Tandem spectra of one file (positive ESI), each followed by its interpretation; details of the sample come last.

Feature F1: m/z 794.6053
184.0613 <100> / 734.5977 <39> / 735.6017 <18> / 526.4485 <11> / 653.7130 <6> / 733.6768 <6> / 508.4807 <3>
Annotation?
Best ion formula, uncertain: C46H85NO7P+. This scan alone may not settle the call. RT = 21.6 min.
Annotated peaks: 734.5977 = C45H83O5P+• | 184.0613 = C8H10NO4+

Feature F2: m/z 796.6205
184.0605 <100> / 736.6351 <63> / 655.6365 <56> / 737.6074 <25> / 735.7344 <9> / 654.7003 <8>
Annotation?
Best ion formula, uncertain: C46H87NO7P+. This scan alone may not settle the call. RT = 21.9 min.
Annotated peaks: 737.6074 = C44H84NO5P+• | 184.0605 = C8H10NO4+

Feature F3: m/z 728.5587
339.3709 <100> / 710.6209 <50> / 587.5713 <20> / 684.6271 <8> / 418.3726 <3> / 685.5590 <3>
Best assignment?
Best ion formula, uncertain: C41H79NO7P+. This scan alone may not settle the call. Much of the strong signal is not assigned to this ion. RT = 21.9 min

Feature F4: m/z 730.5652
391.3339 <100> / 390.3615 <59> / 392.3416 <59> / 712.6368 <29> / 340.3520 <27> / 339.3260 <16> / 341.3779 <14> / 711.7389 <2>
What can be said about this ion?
Best ion formula, uncertain: C41H79NO7P+. The selected precursor is its M+2 isotope peak. RT = 22.0 min

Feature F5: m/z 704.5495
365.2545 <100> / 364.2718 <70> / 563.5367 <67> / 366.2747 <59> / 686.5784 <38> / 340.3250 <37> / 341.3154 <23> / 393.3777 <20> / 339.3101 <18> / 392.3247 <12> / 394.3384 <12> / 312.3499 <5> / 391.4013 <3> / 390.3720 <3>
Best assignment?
Best ion formula, uncertain: C39H77NO7P+. The selected precursor is its M+2 isotope peak. RT = 22.0 min

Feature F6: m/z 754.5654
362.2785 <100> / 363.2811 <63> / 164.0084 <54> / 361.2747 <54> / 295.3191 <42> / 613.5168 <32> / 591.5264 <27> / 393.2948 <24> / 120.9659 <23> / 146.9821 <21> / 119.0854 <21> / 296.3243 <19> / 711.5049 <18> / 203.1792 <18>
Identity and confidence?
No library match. No confident formula. Low-mass fragments fit 119.0854 C9H11+. RT = 22.0 min

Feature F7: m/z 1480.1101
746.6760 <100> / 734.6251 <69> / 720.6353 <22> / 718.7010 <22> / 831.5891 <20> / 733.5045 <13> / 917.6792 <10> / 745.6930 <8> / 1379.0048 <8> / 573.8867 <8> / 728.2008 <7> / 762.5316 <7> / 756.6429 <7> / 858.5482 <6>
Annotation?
Best ion formula, uncertain: C84H157N2O14P2+. Another ion of the same compound would help confirm this. Much of the strong signal is not assigned to this ion. RT = 22.0 min

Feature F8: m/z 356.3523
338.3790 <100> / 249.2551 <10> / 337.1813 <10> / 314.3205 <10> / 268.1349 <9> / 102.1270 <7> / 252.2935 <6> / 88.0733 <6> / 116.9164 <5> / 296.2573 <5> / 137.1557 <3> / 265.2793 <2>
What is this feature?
The ion is C22H46NO2+. Much of the strong signal is not assigned to this ion. RT = 22.0 min

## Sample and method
Organism or sample type: Homo sapiens
Acquired on: LTQ Orbitrap Velos
Sample: time: 48 h; strain: HEK293T; material: cells
Dataset: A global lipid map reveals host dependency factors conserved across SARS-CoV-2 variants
